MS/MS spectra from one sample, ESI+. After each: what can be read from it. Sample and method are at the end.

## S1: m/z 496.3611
59.076 5
80.984 6
123.843 7
320.107 7
393.296 14
409.293 100 C22H42NaO5+ (C4H9NO lost)
437.091 6
496.360 33 C26H51NNaO6+ precursor
Assignment: Best ion formula, uncertain: C26H51NNaO6+. A better scan would help confirm this. Retention time: 6.7 min.

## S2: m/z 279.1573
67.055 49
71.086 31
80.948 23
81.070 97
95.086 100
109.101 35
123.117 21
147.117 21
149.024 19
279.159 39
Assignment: By mass alone: 147.117 C11H15+, 123.117 C9H15+, 109.101 C8H13+, 95.086 C7H11+, 81.070 C6H9+, 71.086 C5H11+, 67.055 C5H7+. Retention time: 6.8 min.

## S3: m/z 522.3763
98.133 6
142.939 9
320.934 5
339.213 5
419.314 20 C24H44NaO4+ (C4H9NO2 lost)
435.309 100 C24H44NaO5+ (C4H9NO lost)
522.378 42 C28H53NNaO6+ precursor
Assignment: Best ion formula, uncertain: C28H53NNaO6+. A better scan would help confirm this. Retention time: 6.9 min.

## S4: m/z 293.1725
57.071 3 C4H9+
81.070 5 C6H9+
95.085 7 C7H11+ (C8H15NaO4 lost)
99.044 16 C5H7O2+ (C10H19NaO2 lost)
181.047 6 C7H10NaO4+ (C8H16 lost)
210.258 3
215.178 3
293.172 100 C15H26NaO4+ precursor
Assignment: Best ion formula, uncertain: C15H26NaO4+. Retention time: 7.0 min.
Candidates for C15H26O4 [M+Na]+, with the chance of each: 2-prop-2-enoyloxyethyl decanoate, C=CC(=O)OCCOC(=O)CCCCCCCCC (0.10); not listed (0.90)

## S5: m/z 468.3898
57.070 27 C4H9+
71.086 24 C5H11+
85.101 25 C6H13+
89.060 100
133.086 45
177.112 13
257.245 10
283.172 10
388.430 8
451.364 13 C24H51O7+ (NH3 lost)
Assignment: [M+NH4]+ of C24H50O7; a weak lead is Hexaethylene glycol monododecyl ether, CCCCCCCCCCCCOCCOCCOCCOCCOCCOCCO or something close to it. Class: Organooxygen compounds. Retention time: 7.1 min.
Candidates for C24H50O7 [M+NH4]+, with the chance of each: Hexaethylene glycol monododecyl ether, CCCCCCCCCCCCOCCOCCOCCOCCOCCOCCO (0.55); not listed (0.45)

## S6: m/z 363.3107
57.070 31 C4H9+
71.086 26 C5H11+
85.101 17 C6H13+
89.060 100
90.977 45
133.086 36
158.964 23
177.112 7
195.122 15 C8H19O5+ (C12H24 lost)
226.954 6
Assignment: [M+H]+ of C20H42O5; a weak lead is 3,6,9,12-Tetraoxatetracosan-1-ol, CCCCCCCCCCCCOCCOCCOCCOCCO or something close to it. Class: Organooxygen compounds. Retention time: 7.2 min.
Candidates for C20H42O5 [M+H]+, with the chance of each: 3,6,9,12-Tetraoxatetracosan-1-ol, CCCCCCCCCCCCOCCOCCOCCOCCO (0.60); 2-[2-[2-[2-(3-methylundecoxy)ethoxy]ethoxy]ethoxy]ethanol, CCCCCCCCC(C)CCOCCOCCOCCOCCO (0.04); 2-[2-[2-[2-(5-methylundecoxy)ethoxy]ethoxy]ethoxy]ethanol, CCCCCCC(C)CCCCOCCOCCOCCOCCO (0.03); not listed (0.33)

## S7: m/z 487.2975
57.070 35 C4H9+
102.879 2
123.090 2
186.156 2
223.905 3
263.047 37 C13H12O4P+
319.109 59 C17H20O4P+ (C12H24 lost)
339.201 2
375.172 100 C21H28O4P+ (C8H16 lost)
431.236 20 C25H36O4P+ (C4H8 lost)
Assignment: [M+H]+ of C29H43O4P; best candidate, uncertain: CC(C)(C)c1cc2c(c(C(C)(C)C)c1)OP(=O)(O)Oc1c(cc(C(C)(C)C)cc1C(C)(C)C)C2. Class: Organic phosphoric acids and derivatives. Retention time: 7.3 min.
Candidates for C29H43O4P [M+H]+, with the chance of each: CC(C)(C)c1cc2c(c(C(C)(C)C)c1)OP(=O)(O)Oc1c(cc(C(C)(C)C)cc1C(C)(C)C)C2 (0.53); CC(C)(C)c1ccc2c(C(C)(C)C)c1Cc1c(C(C)(C)C)ccc(c1C(C)(C)C)OP(=O)(O)O2 (0.04); COP1(=O)Oc2c(cc(C(C)(C)C)cc2C(C)(C)C)-c2cc(C(C)(C)C)cc(C(C)(C)C)c2O1 (0.04); CC(C)(C)c1cc2c(c(C(C)(C)C)c1)Cc1c(cc(C(C)(C)C)cc1C(C)(C)C)OP(=O)(O)O2 (0.04); not listed (0.35)

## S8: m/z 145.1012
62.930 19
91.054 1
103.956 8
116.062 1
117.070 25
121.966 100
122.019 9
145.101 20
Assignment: Composition C11H13+; not identified further. A better scan would help confirm this. Much of the strong signal is not assigned to this ion. Retention time: 7.4 min.

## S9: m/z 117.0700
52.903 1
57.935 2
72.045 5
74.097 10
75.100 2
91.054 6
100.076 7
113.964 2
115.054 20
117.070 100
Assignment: Composition C9H9+; not identified further. Retention time: 7.4 min.

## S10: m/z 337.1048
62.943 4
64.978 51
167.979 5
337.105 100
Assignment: Best ion formula, uncertain: C18H18NaO5+. A better scan would help confirm this. Retention time: 7.4 min.

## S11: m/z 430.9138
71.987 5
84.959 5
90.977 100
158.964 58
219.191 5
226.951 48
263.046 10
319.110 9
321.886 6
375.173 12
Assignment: Probably not a sample metabolite as such: salt cluster ion, C6H6O12Na7+. Retention time: 7.4 min.

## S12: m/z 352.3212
57.070 23 C4H9+
67.055 51 C5H7+
69.070 20 C5H9+
81.070 94 C6H9+
95.086 100 C7H11+
109.101 55 C8H13+
123.117 44 C9H15+
137.132 20 C10H17+
141.127 20 C9H17O+
335.295 93 C22H39O2+ (NH3 lost)
Assignment: Tentatively the lipid FA 22:3 (C22H38O2, [M+NH4]+). Retention time: 7.6 min.

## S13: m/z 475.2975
57.071 17 C4H9+
124.041 4
251.047 66 C12H12O4P+
307.110 74 C16H20O4P+ (C12H24 lost)
315.763 4
363.172 100 C20H28O4P+ (C8H16 lost)
419.234 19 C24H36O4P+ (C4H8 lost)
Assignment: [M+H]+ of C28H43O4P; best candidate, uncertain: bis(2,4-ditert-butylphenyl) hydrogen phosphate, CC(C)(C)c1ccc(OP(=O)(O)Oc2ccc(C(C)(C)C)cc2C(C)(C)C)c(C(C)(C)C)c1. Class: Organic phosphoric acids and derivatives. Retention time: 7.6 min.
Candidates for C28H43O4P [M+H]+, with the chance of each: bis(2,4-ditert-butylphenyl) hydrogen phosphate, CC(C)(C)c1ccc(OP(=O)(O)Oc2ccc(C(C)(C)C)cc2C(C)(C)C)c(C(C)(C)C)c1 (0.59); not listed (0.41)

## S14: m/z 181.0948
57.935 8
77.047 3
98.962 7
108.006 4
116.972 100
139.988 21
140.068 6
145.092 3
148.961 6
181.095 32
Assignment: Best ion formula, uncertain: C7H14N2NaO2+. Much of the strong signal is not assigned to this ion. Retention time: 7.6 min.

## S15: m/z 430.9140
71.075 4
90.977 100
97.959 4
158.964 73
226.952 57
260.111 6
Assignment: Probably not a sample metabolite as such: salt cluster ion, C6H6O12Na7+. Retention time: 7.8 min.

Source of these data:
Source given for the study: environmental samples
MS platform: Q Exactive
Method: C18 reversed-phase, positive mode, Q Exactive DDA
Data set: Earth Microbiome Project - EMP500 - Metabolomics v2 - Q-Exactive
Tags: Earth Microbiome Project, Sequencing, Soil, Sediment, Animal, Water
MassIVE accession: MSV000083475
